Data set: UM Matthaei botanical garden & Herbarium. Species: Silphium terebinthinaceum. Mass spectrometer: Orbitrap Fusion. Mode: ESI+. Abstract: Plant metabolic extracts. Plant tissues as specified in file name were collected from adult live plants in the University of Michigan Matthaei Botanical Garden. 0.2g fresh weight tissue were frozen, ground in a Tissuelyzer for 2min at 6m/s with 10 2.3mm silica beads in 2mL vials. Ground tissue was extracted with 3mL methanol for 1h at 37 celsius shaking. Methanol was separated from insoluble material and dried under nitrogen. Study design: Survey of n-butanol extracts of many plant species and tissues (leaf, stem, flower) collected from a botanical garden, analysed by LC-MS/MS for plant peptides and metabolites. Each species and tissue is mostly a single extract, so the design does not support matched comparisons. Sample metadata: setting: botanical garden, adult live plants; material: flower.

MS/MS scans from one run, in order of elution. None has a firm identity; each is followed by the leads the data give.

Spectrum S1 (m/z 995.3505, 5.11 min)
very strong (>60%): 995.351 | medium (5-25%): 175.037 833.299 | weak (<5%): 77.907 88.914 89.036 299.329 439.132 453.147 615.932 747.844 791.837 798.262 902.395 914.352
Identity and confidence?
Likely formula C48H60O21 ([M+Na]+, ion C48H60NaO21+). Likely class: Lignan glycosides. This scan alone may not settle the call.
Possible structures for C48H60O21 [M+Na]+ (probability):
6% COc1cc(C(O)C(CO)Oc2c(OC)cc(C3OCC4C(c5cc(OC)c(OC(CO)C(O)c6ccc(OC7OC(CO)C(O)C(O)C7O)c(OC)c6)c(OC)c5)OCC34)cc2OC)ccc1O (in silico)
5% COc1cc(C(O)C(CO)Oc2c(OC)cc(C3CC4OC(c5cc(OC)c(OC(CO)C(O)c6ccc(OC7OC(CO)C(O)C(O)C7O)c(OC)c6)c(OC)c5)CC4O3)cc2OC)ccc1O (in silico)
89% something else
Peak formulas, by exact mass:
995.351: C48H60NaO21+ precursor
833.299: C42H50NaO16+
453.147: C30H22NaO3+
439.132: C31H19O3+
175.037: C8H8NaO3+

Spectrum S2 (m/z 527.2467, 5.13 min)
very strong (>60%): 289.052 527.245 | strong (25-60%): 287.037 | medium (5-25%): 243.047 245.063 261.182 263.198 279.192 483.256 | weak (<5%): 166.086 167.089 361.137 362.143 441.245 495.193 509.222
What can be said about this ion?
Likely formula C24H40O11 ([M+Na]+, ion C24H40NaO11+).
Peak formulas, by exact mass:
527.245: C24H40NaO11+ precursor
483.256: C23H40NaO9+ loss of CO2
289.052: C9H14NaO9+
287.037: C9H12NaO9+
279.192: C15H28NaO3+
263.198: C15H28NaO2+
261.182: C15H26NaO2+
245.063: C8H14NaO7+
243.047: C8H12NaO7+

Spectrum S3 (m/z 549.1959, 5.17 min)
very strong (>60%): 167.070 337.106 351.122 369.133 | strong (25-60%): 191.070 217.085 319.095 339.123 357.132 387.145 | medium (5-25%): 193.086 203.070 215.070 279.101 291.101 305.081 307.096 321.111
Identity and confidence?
[M+H]+ of C27H32O12; a weak lead is COc1cc(C2Oc3c(OC)cc(C=CC=O)cc3C2COC2OC(CO)C(O)C(O)C2O)cc(OC)c1O or something close to it. Likely class: 2-arylbenzofuran flavonoids.
Possible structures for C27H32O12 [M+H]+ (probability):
27% COc1cc(C2Oc3c(OC)cc(C=CC=O)cc3C2COC2OC(CO)C(O)C(O)C2O)cc(OC)c1O
73% something else
Peak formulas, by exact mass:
369.133: C21H21O6+
357.132: C20H21O6+
351.122: C21H19O5+
339.123: C20H19O5+
337.106: C20H17O5+
307.096: C19H15O4+
291.101: C19H15O3+
279.101: C18H15O3+
217.085: C13H13O3+
215.070: C13H11O3+
203.070: C12H11O3+
193.086: C11H13O3+
191.070: C11H11O3+
167.070: C9H11O3+

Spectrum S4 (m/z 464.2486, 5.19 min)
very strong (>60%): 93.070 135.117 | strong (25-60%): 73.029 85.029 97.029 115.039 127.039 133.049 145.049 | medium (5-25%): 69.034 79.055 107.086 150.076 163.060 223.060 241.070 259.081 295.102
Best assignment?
[M+NH4]+ of C21H34O10; a weak lead is CC1(C)C2C=C(COC3OC(COC4OCC(O)(CO)C4O)C(O)C(O)C3O)CC1C2 or something close to it. Likely class: Prenol lipids.
Possible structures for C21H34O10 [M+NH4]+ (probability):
7% CC1(C)C2CC=C(COC3OC(COC4OCC(O)(CO)C4O)C(O)C(O)C3O)C1C2
6% CC1(C)C2CC=C(COC3OC(COC4OC(CO)C(O)C4O)C(O)C(O)C3O)C1C2
6% CC1(C)C2C=C(COC3OC(COC4OCC(O)(CO)C4O)C(O)C(O)C3O)CC1C2
5% CC1(C)C2CC=C(COC3OC(COC4OCC(O)C(O)C4O)C(O)C(O)C3O)C1C2
76% something else
Peak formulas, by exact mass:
295.102: C11H19O9+
259.081: C11H15O7+
241.070: C11H13O6+
223.060: C11H11O5+
163.060: C6H11O5+
150.076: C5H12NO4+
145.049: C6H9O4+
135.117: C10H15+
133.049: C5H9O4+
127.039: C6H7O3+
115.039: C5H7O3+
107.086: C8H11+
97.029: C5H5O2+
93.070: C7H9+
85.029: C4H5O2+
79.055: C6H7+
73.029: C3H5O2+
69.034: C4H5O+

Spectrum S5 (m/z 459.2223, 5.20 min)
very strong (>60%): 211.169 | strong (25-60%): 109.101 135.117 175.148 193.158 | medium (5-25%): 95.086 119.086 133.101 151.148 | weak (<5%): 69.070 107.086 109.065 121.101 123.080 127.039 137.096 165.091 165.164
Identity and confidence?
[M+H]+ of C22H34O10; a weak lead is CC1=CC(=O)CC(C)(C)C1CCC(C)OC1OC(COC(=O)CC(=O)O)C(O)C(O)C1O or something close to it. Likely class: Fatty Acyls.
Possible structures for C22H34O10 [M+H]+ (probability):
70% CC1=CC(=O)CC(C)(C)C1CCC(C)OC1OC(COC(=O)CC(=O)O)C(O)C(O)C1O
30% something else
Peak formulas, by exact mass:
211.169: C13H23O2+
193.158: C13H21O+
175.148: C13H19+
151.148: C11H19+
135.117: C10H15+
133.101: C10H13+
121.101: C9H13+
119.086: C9H11+
109.101: C8H13+
95.086: C7H11+

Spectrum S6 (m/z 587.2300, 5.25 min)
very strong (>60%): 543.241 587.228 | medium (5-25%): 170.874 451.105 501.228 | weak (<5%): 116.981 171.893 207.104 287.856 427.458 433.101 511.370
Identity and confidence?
Ion formula probably C25H40NaO14+.
Peak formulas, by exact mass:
587.228: C25H40NaO14+ precursor
543.241: C24H40NaO12+ loss of CO2
451.105: C15H24NaO14+
116.981: C3HO5+

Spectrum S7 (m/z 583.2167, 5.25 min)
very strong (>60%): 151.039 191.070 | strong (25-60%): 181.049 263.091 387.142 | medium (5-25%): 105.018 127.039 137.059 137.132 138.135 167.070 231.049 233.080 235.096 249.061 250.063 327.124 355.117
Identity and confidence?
Likely formula C31H34O11 ([M+H]+, ion C31H35O11+). Likely class: Furanoid lignans.
Peak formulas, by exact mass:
355.117: C20H19O6+
263.091: C14H15O5+
249.061: C9H13O8+
235.096: C13H15O4+
233.080: C13H13O4+
231.049: C9H11O7+
191.070: C11H11O3+
181.049: C9H9O4+
167.070: C9H11O3+
151.039: C8H7O3+
137.132: C10H17+
137.059: C8H9O2+
127.039: C6H7O3+
105.018: C3H5O4+

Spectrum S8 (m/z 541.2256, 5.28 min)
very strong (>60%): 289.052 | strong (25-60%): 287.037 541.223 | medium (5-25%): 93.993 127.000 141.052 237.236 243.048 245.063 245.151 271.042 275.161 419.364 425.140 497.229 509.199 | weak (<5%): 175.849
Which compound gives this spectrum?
Ion formula probably C24H38NaO12+.
Peak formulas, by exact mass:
541.223: C24H38NaO12+ precursor
509.199: C23H34NaO11+ loss of CH4O
289.052: C9H14NaO9+
287.037: C9H12NaO9+
275.161: C15H24NaO3+
271.042: C9H12NaO8+
245.151: C14H22NaO2+
245.063: C8H14NaO7+
243.048: C8H12NaO7+
141.052: C5H10NaO3+
127.000: C3H4NaO4+

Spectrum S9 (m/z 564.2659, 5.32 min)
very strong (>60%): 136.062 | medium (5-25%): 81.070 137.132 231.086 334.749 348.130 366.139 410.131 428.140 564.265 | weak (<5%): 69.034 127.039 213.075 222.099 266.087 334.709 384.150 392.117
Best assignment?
Ion formula C25H42NO13+; adduct and structure open. This scan alone may not settle the call.

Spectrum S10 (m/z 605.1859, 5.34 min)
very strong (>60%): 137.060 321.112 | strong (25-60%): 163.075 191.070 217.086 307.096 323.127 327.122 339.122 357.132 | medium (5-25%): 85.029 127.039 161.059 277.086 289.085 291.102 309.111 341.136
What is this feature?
Likely formula C29H32O14 ([M+H]+, ion C29H33O14+).
Peak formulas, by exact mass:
339.122: C20H19O5+
327.122: C19H19O5+
321.112: C20H17O4+
307.096: C19H15O4+
291.102: C19H15O3+
289.085: C19H13O3+
277.086: C18H13O3+
217.086: C13H13O3+
191.070: C11H11O3+
163.075: C10H11O2+
161.059: C10H9O2+
137.060: C8H9O2+
127.039: C6H7O3+
85.029: C4H5O2+

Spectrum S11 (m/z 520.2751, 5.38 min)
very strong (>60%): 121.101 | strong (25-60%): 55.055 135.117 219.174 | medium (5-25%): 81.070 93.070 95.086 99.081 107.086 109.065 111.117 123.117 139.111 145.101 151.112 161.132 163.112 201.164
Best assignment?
Likely formula C24H38O11 ([M+NH4]+, ion C24H42NO11+).
Peak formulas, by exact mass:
219.174: C15H23O+
201.164: C15H21+
163.112: C11H15O+
161.132: C12H17+
151.112: C10H15O+
145.101: C11H13+
139.111: C9H15O+
135.117: C10H15+
123.117: C9H15+
121.101: C9H13+
111.117: C8H15+
109.065: C7H9O+
107.086: C8H11+
99.081: C6H11O+
95.086: C7H11+
93.070: C7H9+
81.070: C6H9+
55.055: C4H7+

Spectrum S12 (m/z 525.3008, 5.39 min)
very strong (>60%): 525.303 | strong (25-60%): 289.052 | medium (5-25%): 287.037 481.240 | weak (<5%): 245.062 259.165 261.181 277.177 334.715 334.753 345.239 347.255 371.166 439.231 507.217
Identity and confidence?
Likely formula C26H46O9 ([M+Na]+, ion C26H46NaO9+).
Peak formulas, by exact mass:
525.303: C26H46NaO9+ precursor
481.240: C23H38NaO9+ loss of C3H8
347.255: C20H36NaO3+
345.239: C20H34NaO3+
289.052: C9H14NaO9+
287.037: C9H12NaO9+
277.177: C15H26NaO3+
245.062: C8H14NaO7+

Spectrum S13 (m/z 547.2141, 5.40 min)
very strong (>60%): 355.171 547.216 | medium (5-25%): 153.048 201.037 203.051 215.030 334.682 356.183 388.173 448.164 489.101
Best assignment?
Likely formula C26H36O11 ([M+Na]+, ion C26H36NaO11+).

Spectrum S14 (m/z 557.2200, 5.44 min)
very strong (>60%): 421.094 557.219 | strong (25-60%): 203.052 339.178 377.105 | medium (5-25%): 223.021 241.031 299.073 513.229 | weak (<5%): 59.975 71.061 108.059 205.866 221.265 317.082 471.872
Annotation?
Likely formula C24H38O13 ([M+Na]+, ion C24H38NaO13+). This scan alone may not settle the call.
Peak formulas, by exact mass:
557.219: C24H38NaO13+ precursor
421.094: C14H22NaO13+
377.105: C13H22NaO11+
339.178: C16H28NaO6+
299.073: C11H16NaO8+
241.031: C8H10NaO7+
223.021: C8H8NaO6+
203.052: C6H12NaO6+

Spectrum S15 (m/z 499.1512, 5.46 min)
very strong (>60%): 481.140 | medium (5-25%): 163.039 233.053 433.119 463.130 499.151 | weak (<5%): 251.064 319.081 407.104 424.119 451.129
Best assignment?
Formula candidates: C23H28N2NaO7S+ (76% of fragment height). Precursor loses 2 H2O to 463.130.
